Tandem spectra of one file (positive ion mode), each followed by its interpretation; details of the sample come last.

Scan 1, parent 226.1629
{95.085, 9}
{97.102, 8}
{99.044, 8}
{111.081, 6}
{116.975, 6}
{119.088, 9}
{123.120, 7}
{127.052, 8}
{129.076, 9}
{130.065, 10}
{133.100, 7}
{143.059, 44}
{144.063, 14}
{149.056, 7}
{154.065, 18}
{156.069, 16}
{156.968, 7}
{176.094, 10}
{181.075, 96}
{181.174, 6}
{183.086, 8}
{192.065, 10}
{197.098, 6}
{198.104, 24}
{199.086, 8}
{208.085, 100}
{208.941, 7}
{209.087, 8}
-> By mass alone: 97.102 C7H13+. Elutes at 9.7 min.

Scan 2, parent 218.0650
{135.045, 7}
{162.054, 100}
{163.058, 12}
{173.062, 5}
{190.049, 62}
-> No annotation. Elutes at 9.5 min.

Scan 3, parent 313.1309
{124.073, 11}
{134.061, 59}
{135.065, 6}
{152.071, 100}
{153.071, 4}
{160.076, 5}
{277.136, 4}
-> Ranked ion formulas (unconfirmed): C16H17N4O3+ 0.10. Elutes at 8.0 min.

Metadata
Source given for the study: Colostethus panamansis
MS platform: maXis
Run details: medium: R2A broth; extract: ethyl acetate; setting: dorsal skin
Study: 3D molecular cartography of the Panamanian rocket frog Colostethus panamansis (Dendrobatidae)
